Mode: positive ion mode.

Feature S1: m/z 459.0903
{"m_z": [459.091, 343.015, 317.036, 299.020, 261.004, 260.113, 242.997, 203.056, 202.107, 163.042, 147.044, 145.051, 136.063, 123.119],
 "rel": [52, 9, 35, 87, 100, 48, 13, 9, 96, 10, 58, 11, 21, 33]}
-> Ion formula probably C17H24KO12+. Another ion of the same compound would help confirm this. Some main peaks are unassigned, so the spectrum may be mixed. Retention 1.9 min.

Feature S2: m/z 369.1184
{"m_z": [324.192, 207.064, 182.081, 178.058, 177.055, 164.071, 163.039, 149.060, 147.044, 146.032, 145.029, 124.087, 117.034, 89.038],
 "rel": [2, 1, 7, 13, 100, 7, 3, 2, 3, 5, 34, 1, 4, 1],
 "assignment": ["", "", "", "", "C10H9O3+ loss of C7H12O6", "", "", "", "", "", "C9H5O2+", "", "C8H5O+", ""]}
-> [M+H]+ of C17H20O9; best candidate, uncertain: 3-O-Feruloylquinic acid, COc1cc(C=CC(=O)OC2CC(O)(C(=O)O)CC(O)C2O)ccc1O. Retention 1.8 min.
Possible structures for C17H20O9 [M+H]+ (probability): 0.68 3-O-Feruloylquinic acid, COc1cc(C=CC(=O)OC2CC(O)(C(=O)O)CC(O)C2O)ccc1O | 0.08 COc1ccc(C=CC(=O)OC2CC(O)(C(=O)O)CC(O)C2O)cc1O | 0.04 4-Feruloylquinic acid, COc1cc(C=CC(=O)OC2C(O)CC(O)(C(=O)O)CC2O)ccc1O | 0.20 other

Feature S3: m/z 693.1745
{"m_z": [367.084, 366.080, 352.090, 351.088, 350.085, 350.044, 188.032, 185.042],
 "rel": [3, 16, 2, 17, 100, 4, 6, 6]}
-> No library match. No confident formula. Retention 1.7 min.

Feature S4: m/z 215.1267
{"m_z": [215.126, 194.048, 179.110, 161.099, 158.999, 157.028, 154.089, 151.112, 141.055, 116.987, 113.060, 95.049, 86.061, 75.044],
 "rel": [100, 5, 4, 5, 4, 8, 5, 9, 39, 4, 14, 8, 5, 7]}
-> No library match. No confident formula. Small ions: 151.112 C10H15O+, 141.055 C7H9O3+, 113.060 C6H9O2+, 95.049 C6H7O+, 75.044 C3H7O2+. Retention 1.8 min.

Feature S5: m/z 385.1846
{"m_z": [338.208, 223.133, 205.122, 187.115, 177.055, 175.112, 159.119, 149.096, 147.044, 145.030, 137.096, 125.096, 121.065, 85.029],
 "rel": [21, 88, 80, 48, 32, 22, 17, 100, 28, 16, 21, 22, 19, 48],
 "assignment": ["", "C13H19O3+ loss of C6H10O5", "C13H17O2+ loss of C6H12O6", "", "C10H9O3+", "C12H15O+", "", "C10H13O+", "C9H7O2+", "", "C9H13O+", "C8H13O+", "C8H9O+", "C4H5O2+"]}
-> Ion C19H29O8+, likely [M+H]+ of C19H28O8; structure open. Retention 1.9 min.

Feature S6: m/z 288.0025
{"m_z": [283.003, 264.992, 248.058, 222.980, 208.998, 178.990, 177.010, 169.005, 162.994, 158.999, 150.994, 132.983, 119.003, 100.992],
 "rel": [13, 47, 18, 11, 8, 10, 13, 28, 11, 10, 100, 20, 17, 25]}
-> Probably not a sample metabolite as such: calcium adduct ion, CaC9H9N2O5Na+. Retention 1.9 min.

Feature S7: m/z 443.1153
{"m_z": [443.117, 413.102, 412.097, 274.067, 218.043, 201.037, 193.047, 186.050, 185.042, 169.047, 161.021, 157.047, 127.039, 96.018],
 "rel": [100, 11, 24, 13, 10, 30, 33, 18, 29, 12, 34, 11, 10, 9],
 "assignment": ["precursor", "", "C16H21NaO11+•", "", "", "C6H10NaO6+", "C8H10NaO4+", "", "C6H10NaO5+", "C6H10NaO4+", "C7H6NaO3+", "C5H10NaO4+", "C6H7O3+", ""]}
-> Ion C17H24NaO12+, likely [M+Na]+ of C17H24O12; structure open. Retention 1.8 min.

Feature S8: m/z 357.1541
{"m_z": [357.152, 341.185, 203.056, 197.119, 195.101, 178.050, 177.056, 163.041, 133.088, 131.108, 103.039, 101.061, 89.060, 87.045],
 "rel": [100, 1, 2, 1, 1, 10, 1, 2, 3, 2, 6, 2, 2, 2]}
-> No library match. No confident formula. Precursor loses C6H10O5 to 195.101. Small ions: 103.039 C4H7O3+, 89.060 C4H9O2+, 87.045 C4H7O2+. Retention 1.8 min.

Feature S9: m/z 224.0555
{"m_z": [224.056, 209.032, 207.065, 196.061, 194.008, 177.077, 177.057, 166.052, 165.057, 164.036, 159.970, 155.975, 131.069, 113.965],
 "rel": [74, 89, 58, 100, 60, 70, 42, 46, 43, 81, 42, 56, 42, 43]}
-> Ion formula C10H10NO5+; adduct and structure open. This scan alone may not settle the call. Some main peaks are unassigned, so the spectrum may be mixed. Retention 1.8 min.

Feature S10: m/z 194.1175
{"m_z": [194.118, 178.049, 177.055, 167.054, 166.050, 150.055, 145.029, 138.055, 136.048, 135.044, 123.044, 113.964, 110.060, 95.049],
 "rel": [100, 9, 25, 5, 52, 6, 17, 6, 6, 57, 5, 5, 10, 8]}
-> Ion formula probably C11H16NO2+. Retention 1.8 min.

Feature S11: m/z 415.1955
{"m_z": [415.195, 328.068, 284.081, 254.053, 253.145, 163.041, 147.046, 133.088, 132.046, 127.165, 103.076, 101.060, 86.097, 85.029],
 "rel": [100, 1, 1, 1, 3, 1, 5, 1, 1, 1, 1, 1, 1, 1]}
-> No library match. No confident formula. Small ions: 101.060 C5H9O2+, 86.097 C5H12N+, 85.029 C4H5O2+. Retention 1.8 min.

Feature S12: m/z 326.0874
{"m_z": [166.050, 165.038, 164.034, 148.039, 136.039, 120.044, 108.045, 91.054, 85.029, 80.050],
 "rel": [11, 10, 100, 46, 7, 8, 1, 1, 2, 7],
 "assignment": ["C8H8NO3+ loss of C6H8O5", "", "C8H6NO3+ loss of C6H10O5", "C8H6NO2+ loss of C6H10O6", "C7H6NO2+ loss of C7H10O6", "C7H6NO+", "", "", "", "C5H6N+"]}
-> Ion C14H16NO8+, likely [M+H]+ of C14H15NO8; structure open. Retention 1.7 min.
Possible structures (probability): 0.19 DIBOA + O-Hex, O=C1C(OC2OC(CO)C(O)C(O)C2O)Oc2ccccc2N1O as [M+H-H2O]+ | 0.08 O=C1C(O)Oc2ccccc2N1OC1OC(CO)C(O)C(O)C1O as [M+H-H2O]+ | 0.03 O=C1Nc2ccc(OC3OC(CO)C(O)C(O)C3O)cc2C1=O as [M+H]+ (in silico) | 0.70 other

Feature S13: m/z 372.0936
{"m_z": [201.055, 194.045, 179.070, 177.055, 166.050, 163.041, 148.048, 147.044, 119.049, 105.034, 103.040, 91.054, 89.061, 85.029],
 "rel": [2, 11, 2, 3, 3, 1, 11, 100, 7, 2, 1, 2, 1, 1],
 "assignment": ["", "C9H8NO4+ loss of C6H10O6", "", "", "", "", "", "C9H7O2+", "C8H7O+", "", "", "", "", ""]}
-> Ion formula probably C15H18NO10+. Retention 1.9 min.
Possible structures for C15H14O10 [M+NH4]+ (probability): 0.30 O=C(O)CC(O)(C(=O)O)C(OC(=O)C=Cc1ccc(O)cc1)C(=O)O | 0.70 other

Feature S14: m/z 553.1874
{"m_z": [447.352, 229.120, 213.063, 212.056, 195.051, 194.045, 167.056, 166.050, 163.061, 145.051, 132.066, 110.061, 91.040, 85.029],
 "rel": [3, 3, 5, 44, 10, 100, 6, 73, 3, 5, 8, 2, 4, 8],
 "assignment": ["", "", "", "C9H10NO5+", "", "C9H8NO4+", "", "C8H8NO3+", "", "", "C5H10NO3+", "", "C3H7O3+", "C4H5O2+"]}
-> Tentatively DIBOA dihexose, COc1ccc2c(c1)OC(OC1OC(CO)C(O)C(OC3OC(CO)C(O)C(O)C3O)C1O)C(=O)N2O or a related isomer (C21H29NO15, [M+NH4]+). Retention 1.8 min.
Possible structures for C21H29NO15 [M+NH4]+ (probability): 0.26 DIBOA dihexose, COc1ccc2c(c1)OC(OC1OC(CO)C(O)C(OC3OC(CO)C(O)C(O)C3O)C1O)C(=O)N2O | 0.13 COc1ccc2c(c1)OC(OC1OC(CO)C(O)C(O)C1O)C(=O)N2OC1OC(CO)C(O)C(O)C1O | 0.05 COc1ccc2c(c1)OC(OC1OC(COC3OC(CO)C(O)C(O)C3O)C(O)C(O)C1O)C(=O)N2O (in silico) | 0.03 COc1ccc2c(c1)OC(OC1OC(CO)C(OC3OC(CO)C(O)C(O)C3O)C(O)C1O)C(=O)N2O (in silico) | 0.03 DIMBOA + O-Hex-Hex, COc1ccc2c(c1)OC(OC1OC(CO)C(O)C(O)C1OC1OC(CO)C(O)C(O)C1O)C(=O)N2O (in silico) | 0.50 other

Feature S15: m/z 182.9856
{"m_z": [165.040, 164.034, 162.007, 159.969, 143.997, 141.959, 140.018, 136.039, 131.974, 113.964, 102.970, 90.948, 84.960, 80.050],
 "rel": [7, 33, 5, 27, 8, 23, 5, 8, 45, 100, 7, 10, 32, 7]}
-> Likely inorganic or metal-containing ion. Retention 1.9 min.

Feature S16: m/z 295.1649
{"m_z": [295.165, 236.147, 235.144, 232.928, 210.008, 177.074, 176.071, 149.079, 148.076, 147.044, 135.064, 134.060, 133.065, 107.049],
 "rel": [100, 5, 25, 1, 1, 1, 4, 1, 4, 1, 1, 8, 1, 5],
 "assignment": ["precursor", "", "C13H19N2O2+ loss of C2H4O2", "", "", "", "C10H10NO2+ loss of C5H13NO2", "", "C9H10NO+ loss of C6H13NO3", "", "", "C8H8NO+ loss of C7H15NO3", "", "C7H7O+ loss of C8H16N2O3"]}
-> Tentatively H-Tyr-Leu-OH, CC(C)CC(NC(=O)C(N)Cc1ccc(O)cc1)C(=O)O or a related isomer (C15H22N2O4, [M+H]+). This scan alone may not settle the call. Retention 1.8 min.
Possible structures for C15H22N2O4 [M+H]+ (probability): 0.05 H-Tyr-Leu-OH, CC(C)CC(NC(=O)C(N)Cc1ccc(O)cc1)C(=O)O | 0.05 H-Tyr-Ile-OH, CCC(C)C(NC(=O)C(N)Cc1ccc(O)cc1)C(=O)O | 0.03 CCCCC(NC(=O)C(N)Cc1ccc(O)cc1)C(=O)O | 0.87 other

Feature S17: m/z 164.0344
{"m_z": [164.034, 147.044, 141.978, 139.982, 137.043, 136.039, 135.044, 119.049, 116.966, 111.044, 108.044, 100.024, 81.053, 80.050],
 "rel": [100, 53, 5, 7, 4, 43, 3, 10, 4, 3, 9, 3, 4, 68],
 "assignment": ["precursor", "", "", "", "", "C7H6NO2+ loss of CO", "", "", "", "", "C6H6NO+ loss of C2O2", "", "", "C5H6N+ loss of C3O3"]}
-> Ion formula probably C8H6NO3+. Retention 1.8 min.

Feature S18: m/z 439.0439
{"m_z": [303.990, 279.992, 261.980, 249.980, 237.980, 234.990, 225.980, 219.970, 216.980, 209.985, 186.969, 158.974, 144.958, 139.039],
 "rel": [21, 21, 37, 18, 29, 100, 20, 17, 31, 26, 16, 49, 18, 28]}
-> Likely inorganic or metal-containing ion. Retention 1.7 min.

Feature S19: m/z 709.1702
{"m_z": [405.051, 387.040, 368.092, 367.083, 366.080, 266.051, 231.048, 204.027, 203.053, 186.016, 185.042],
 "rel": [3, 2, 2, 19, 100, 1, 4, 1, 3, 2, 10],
 "assignment": ["", "", "", "", "C14H17NNaO9+", "", "", "", "", "", "C6H10NaO5+"]}
-> Ion formula probably C28H34N2NaO18+. Retention 1.7 min.

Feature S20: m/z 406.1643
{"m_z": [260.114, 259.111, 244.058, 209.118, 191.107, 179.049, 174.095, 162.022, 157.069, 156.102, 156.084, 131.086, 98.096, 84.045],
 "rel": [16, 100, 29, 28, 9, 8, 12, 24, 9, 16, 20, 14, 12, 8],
 "assignment": ["", "C11H19N2O3S+ loss of C5H9NO4", "C10H12O7+•", "C12H17O3+ loss of C4H11N3O4S", "C12H15O2+", "", "C8H16NOS+", "C5H8NO3S+", "C8H13OS+", "C8H14NO2+", "C8H14NS+", "C10H11+", "C6H12N+", "C4H6NO+"]}
-> Ion C16H28N3O7S+, likely [M+H]+ of C16H27N3O7S; structure open. This scan alone may not settle the call. Retention 1.8 min.
Possible structures for C16H27N3O7S [M+H]+ (probability): 0.30 CCCC(CC=O)SCC(NC(=O)CCC(N)C(=O)O)C(=O)NCC(=O)O | 0.70 other

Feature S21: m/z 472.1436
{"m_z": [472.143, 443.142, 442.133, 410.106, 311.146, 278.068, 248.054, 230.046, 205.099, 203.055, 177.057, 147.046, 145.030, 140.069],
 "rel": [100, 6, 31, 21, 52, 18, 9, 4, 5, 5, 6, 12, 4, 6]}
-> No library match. No confident formula. Precursor loses CH2O to 442.133. Retention 1.8 min.

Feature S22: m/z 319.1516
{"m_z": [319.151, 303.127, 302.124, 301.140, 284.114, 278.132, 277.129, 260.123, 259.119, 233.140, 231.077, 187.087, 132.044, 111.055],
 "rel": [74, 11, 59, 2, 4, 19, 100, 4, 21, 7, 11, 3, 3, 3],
 "assignment": ["precursor", "", "C14H16N5O3+ loss of NH3", "", "C14H14N5O2+ loss of H2O + NH3", "", "C13H17N4O3+ loss of CH2N2", "", "C13H15N4O2+ loss of CH4N2O", "C12H17N4O+ loss of C2H2N2O2", "C12H11N2O3+ loss of C2H8N4", "", "", ""]}
-> Ion formula probably C14H19N6O3+. Retention 1.7 min.

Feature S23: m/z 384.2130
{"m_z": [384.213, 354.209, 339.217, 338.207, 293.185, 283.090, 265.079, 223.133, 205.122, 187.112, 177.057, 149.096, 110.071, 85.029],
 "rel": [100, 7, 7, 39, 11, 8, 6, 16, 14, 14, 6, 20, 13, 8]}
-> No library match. Candidate ion formulas, none certain: C18H30N3O6+ 0.88. Top candidate: [M+H]+ of C18H29N3O6. Assuming C18H30N3O6+: fragments: 338.207 C17H28N3O4+, 293.185 C16H25N2O3+, 223.133 C13H19O3+, 205.122 C13H17O2+, 187.112 C13H15O+, 149.096 C10H13O+, 110.071 C5H8N3+. Precursor loses CH2O2 to 338.207. Retention 1.9 min.

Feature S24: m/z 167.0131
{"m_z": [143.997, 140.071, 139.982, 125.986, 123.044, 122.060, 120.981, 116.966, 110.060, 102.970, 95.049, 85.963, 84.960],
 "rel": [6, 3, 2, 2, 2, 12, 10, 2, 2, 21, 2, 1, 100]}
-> Likely inorganic or metal-containing ion. Retention 1.8 min.

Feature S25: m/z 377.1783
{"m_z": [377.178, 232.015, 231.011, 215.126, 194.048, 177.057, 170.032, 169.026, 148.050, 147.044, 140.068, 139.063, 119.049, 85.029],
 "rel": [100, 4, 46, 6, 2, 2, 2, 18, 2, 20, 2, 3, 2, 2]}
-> Ion formula probably C15H30NaO9+. Retention 1.8 min.

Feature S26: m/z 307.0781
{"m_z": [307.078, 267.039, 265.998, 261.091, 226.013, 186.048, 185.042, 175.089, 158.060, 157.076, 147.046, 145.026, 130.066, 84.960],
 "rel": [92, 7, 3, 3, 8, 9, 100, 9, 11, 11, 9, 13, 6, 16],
 "assignment": ["precursor", "", "", "", "", "", "C6H10NaO5+ loss of C7H6O2", "", "", "", "", "C7H6NaO2+ loss of C6H10O5", "", ""]}
-> Tentatively Benzoyl-beta-D-glucoside, O=C(OC1OC(CO)C(O)C(O)C1O)c1ccccc1 or a related isomer (C13H16O7, [M+Na]+). Another ion of the same compound would help confirm this. Retention 1.8 min.

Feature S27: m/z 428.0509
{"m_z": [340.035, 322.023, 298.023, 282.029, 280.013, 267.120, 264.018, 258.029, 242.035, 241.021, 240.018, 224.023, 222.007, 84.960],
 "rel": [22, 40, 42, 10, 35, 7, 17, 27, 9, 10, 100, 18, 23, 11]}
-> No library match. No confident formula. Retention 1.7 min.

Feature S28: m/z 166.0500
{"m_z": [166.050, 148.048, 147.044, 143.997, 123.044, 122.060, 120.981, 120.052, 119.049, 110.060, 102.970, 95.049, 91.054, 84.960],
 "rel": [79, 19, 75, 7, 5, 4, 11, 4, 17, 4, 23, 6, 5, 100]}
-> Ion formula C8H8NO3+; adduct and structure open. Possibly formed in the source. Some main peaks are unassigned, so the spectrum may be mixed. Retention 1.9 min.

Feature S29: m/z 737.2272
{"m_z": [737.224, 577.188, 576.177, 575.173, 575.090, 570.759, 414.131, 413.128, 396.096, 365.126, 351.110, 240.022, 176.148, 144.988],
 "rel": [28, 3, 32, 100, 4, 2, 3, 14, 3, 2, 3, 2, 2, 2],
 "assignment": ["precursor", "", "", "C26H32NaO13+ loss of C6H10O5", "C22H23O18+ loss of C10H19Na", "", "", "", "", "", "", "", "", ""]}
-> Ion C32H42NaO18+, likely [M+Na]+ of C32H42O18; structure open. Retention 1.8 min.

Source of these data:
Organism: Zea mays
Acquired on: Q-Exactive
Preparation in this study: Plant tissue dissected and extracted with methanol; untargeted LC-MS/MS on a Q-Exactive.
Extract: methanol
Material: corn plant tissue
Treatment: untreated control
Title: Corn-Bacillus Interaction V
